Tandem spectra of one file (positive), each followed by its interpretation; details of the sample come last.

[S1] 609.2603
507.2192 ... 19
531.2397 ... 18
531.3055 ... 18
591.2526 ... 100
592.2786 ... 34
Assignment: Tentative composition C32H42NaO10+. A better scan would help confirm this. RT 1236 s.
Assigned peaks: 591.2526 C32H40NaO9+

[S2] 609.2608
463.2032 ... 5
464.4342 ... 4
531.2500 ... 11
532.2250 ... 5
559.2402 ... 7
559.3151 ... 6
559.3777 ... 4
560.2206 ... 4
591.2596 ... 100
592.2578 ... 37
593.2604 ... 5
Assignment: Tentative composition C32H42NaO10+. A better scan would help confirm this. RT 1242 s.
Assigned peaks: 463.2032 C26H32NaO6+; 591.2596 C32H40NaO9+

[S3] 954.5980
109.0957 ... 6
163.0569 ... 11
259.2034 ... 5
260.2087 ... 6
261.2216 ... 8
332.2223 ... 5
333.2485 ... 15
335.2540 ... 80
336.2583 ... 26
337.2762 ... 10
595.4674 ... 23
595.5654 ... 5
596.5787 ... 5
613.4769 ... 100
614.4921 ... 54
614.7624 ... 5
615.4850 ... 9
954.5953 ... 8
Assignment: Tentative composition C51H89NO13P+. A better scan would help confirm this. RT 1411 s.
Assigned peaks: 259.2034 C18H27O+; 261.2216 C18H29O+; 332.2223 C20H30NO3+; 335.2540 C21H35O3+; 595.5654 C38H75O4+; 596.5787 C41H74NO+; 954.5953 precursor

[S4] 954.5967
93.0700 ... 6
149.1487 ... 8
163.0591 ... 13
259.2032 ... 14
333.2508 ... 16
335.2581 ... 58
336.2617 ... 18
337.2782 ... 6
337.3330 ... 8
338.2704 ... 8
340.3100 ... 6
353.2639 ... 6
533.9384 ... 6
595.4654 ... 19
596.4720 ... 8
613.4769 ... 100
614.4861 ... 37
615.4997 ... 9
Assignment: Tentative composition C51H89NO13P+. A better scan would help confirm this. RT 1405 s.
Assigned peaks: 93.0700 C7H9+; 163.0591 C6H11O5+; 259.2032 C18H27O+; 335.2581 C21H35O3+; 338.2704 C20H36NO3+; 614.4861 C35H69NO5P+; 615.4997 C39H67O5+

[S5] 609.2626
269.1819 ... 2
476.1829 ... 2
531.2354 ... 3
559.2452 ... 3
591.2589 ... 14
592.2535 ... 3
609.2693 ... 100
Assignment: Tentative composition C32H42NaO10+. A better scan would help confirm this. RT 1237 s.
Assigned peaks: 559.2452 C28H40NaO10+; 591.2589 C32H40NaO9+; 609.2693 precursor

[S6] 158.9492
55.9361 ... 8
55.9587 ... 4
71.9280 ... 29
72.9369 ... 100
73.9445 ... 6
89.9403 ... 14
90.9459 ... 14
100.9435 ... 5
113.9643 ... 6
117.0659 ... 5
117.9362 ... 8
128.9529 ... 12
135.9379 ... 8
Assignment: Reads as inorganic or metal-containing ion. RT 1668 s.

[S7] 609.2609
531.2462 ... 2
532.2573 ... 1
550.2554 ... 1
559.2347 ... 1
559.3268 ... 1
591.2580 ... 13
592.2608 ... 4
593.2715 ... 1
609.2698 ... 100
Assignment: Tentative composition C32H42NaO10+. A better scan would help confirm this. RT 1242 s.
Assigned peaks: 591.2580 C32H40NaO9+; 609.2698 precursor

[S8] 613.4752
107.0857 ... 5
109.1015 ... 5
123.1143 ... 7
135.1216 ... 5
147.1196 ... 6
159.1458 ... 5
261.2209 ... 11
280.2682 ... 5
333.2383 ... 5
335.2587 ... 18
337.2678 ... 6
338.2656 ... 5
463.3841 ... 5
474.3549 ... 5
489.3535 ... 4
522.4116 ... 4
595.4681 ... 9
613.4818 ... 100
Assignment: Tentative composition C39H65O5+. A better scan would help confirm this. RT 1406 s.

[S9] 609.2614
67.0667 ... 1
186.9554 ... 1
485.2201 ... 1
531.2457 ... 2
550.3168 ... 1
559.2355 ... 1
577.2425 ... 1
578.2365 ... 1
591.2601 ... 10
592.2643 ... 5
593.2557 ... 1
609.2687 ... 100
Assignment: Tentative composition C32H42NaO10+. A better scan would help confirm this. RT 1239 s.
Assigned peaks: 485.2201 C27H33O8+; 577.2425 C31H38NaO9+; 591.2601 C32H40NaO9+; 609.2687 precursor

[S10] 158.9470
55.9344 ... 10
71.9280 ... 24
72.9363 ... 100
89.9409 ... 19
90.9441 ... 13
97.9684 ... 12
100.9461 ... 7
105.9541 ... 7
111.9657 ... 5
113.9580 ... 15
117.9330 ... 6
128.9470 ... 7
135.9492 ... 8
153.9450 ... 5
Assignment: Reads as inorganic or metal-containing ion. RT 1662 s.

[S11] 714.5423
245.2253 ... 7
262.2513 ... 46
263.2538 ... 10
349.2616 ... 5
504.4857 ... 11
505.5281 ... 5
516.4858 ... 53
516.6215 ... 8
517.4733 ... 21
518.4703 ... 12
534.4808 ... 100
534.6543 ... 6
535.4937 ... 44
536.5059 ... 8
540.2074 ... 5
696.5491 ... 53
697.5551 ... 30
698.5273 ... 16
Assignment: Ion C40H76NO9+, likely [M+H]+ of C40H75NO9; structure open. Likely class: Sphingolipids. A better scan would help confirm this. RT 1459 s.
Assigned peaks: 245.2253 C18H29+; 262.2513 C18H32N+; 505.5281 C35H69O+; 517.4733 C38H61+; 518.4703 C37H60N+; 536.5059 C34H66NO3+; 698.5273 C39H72NO9+

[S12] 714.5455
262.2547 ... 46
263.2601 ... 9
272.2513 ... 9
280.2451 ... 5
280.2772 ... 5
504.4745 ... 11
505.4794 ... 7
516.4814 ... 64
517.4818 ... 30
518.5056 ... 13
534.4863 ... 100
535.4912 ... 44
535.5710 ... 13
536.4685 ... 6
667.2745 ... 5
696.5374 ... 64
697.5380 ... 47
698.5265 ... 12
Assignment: Ion C40H76NO9+, likely [M+H]+ of C40H75NO9; structure open. A better scan would help confirm this. RT 1460 s.
Assigned peaks: 262.2547 C18H32N+; 504.4745 C33H62NO2+; 505.4794 C37H61+; 516.4814 C34H62NO2+; 534.4863 C34H64NO3+; 536.4685 C33H62NO4+; 696.5374 C40H74NO8+; 698.5265 C39H72NO9+

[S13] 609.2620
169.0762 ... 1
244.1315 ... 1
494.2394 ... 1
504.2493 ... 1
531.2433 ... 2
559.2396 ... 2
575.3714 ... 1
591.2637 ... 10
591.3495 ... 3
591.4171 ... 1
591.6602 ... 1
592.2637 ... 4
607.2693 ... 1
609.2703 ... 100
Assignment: Tentative composition C32H42NaO10+. A better scan would help confirm this. RT 1238 s.

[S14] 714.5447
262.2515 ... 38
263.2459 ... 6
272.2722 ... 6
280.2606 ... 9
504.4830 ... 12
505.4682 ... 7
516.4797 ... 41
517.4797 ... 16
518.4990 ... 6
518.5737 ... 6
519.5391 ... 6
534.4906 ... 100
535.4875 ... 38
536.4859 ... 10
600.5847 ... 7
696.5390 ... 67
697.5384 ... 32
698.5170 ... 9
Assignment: Ion C40H76NO9+, likely [M+H]+ of C40H75NO9; structure open. Likely class: Sphingolipids. A better scan would help confirm this. RT 1459 s.
Assigned peaks: 262.2515 C18H32N+; 280.2606 C18H34NO+; 504.4830 C33H62NO2+; 516.4797 C34H62NO2+; 534.4906 C34H64NO3+; 535.4875 C38H63O+; 536.4859 C37H62NO+; 696.5390 C40H74NO8+; 698.5170 C39H72NO9+

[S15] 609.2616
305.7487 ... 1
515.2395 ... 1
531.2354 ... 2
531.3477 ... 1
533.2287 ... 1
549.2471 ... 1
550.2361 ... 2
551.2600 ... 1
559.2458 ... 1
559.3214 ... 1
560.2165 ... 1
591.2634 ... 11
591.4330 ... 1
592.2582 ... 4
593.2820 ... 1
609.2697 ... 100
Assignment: Tentative composition C32H42NaO10+. A better scan would help confirm this. RT 1238 s.

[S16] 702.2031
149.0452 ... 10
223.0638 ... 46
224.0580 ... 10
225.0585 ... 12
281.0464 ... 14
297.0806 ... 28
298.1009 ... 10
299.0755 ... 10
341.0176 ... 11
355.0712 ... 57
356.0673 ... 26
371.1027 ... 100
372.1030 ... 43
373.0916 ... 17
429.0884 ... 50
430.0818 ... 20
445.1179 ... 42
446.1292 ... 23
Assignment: Reads as siloxane background ion. RT 1453 s.

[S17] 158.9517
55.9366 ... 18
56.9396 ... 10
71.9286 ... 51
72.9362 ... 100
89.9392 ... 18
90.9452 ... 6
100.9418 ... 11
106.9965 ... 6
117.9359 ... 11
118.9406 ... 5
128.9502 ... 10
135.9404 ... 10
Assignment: Reads as inorganic or metal-containing ion. RT 1667 s.

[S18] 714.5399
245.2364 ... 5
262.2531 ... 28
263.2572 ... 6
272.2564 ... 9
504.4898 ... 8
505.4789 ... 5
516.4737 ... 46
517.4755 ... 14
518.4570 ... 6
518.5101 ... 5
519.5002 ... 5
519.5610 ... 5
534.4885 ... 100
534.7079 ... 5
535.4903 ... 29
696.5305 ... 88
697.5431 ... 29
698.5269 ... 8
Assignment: Ion C40H76NO9+, likely [M+H]+ of C40H75NO9; structure open. Likely class: Sphingolipids. RT 1459 s.
Assigned peaks: 262.2531 C18H32N+; 272.2564 C16H34NO2+; 505.4789 C37H61+; 516.4737 C34H62NO2+; 518.4570 C33H60NO3+; 534.4885 C34H64NO3+; 698.5269 C39H72NO9+

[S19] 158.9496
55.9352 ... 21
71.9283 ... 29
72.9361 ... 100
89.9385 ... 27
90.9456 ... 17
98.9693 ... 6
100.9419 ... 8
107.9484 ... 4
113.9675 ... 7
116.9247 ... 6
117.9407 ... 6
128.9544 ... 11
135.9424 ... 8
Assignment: Reads as inorganic or metal-containing ion. RT 1669 s.

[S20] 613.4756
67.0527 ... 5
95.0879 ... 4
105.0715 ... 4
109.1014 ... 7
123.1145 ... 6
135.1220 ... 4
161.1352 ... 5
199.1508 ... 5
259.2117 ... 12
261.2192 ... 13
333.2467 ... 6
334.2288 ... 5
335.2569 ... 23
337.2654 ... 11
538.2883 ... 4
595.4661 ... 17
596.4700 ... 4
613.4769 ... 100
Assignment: Ion formula C39H65O5+; adduct and structure open. A better scan would help confirm this. RT 1409 s.

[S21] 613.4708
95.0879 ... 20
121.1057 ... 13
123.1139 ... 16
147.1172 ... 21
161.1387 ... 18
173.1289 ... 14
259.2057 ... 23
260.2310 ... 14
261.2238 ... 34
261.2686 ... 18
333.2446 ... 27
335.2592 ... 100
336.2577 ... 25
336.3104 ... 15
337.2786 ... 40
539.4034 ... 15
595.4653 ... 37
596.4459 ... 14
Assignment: Tentative composition C35H65O8+. RT 1410 s.

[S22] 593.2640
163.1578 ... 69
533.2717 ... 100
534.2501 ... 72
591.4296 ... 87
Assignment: Tentative composition C32H42NaO9+. A better scan would help confirm this. RT 1295 s.

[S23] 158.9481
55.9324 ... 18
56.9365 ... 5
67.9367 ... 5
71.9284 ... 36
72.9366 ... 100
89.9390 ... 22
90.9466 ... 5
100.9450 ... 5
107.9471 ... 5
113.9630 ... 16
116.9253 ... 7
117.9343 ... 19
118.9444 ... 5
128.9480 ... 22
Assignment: Reads as inorganic or metal-containing ion. RT 1665 s.

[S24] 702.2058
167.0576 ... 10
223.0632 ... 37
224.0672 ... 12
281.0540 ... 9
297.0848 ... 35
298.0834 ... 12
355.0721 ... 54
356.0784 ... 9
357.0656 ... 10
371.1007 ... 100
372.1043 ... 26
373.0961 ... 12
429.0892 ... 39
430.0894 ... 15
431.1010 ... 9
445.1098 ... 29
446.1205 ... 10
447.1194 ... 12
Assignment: Reads as siloxane background ion. RT 1452 s.

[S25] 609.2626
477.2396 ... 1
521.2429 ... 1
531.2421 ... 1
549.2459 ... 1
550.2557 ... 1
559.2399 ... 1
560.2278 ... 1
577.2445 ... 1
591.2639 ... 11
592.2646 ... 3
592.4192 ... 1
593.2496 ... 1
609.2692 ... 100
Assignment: Tentative composition C32H42NaO10+. A better scan would help confirm this. RT 1241 s.

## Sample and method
Source: Eremophila denticulata
Mass spectrometer: micrOTOF-Q II
Study design: Leaf extracts of 291 species and subspecies of the plant tribe Myoporeae, mainly Eremophila, were profiled by untargeted LC-MS/MS to build a molecular network of chemical diversity. Samples are grouped by phylogenetic clade, leaf traits, pollination, distribution and traditional use. Pooled QC samples are included.
Material: leaf extract
Setting: southwestern temperate
Phylogenetic clade: h14
Title: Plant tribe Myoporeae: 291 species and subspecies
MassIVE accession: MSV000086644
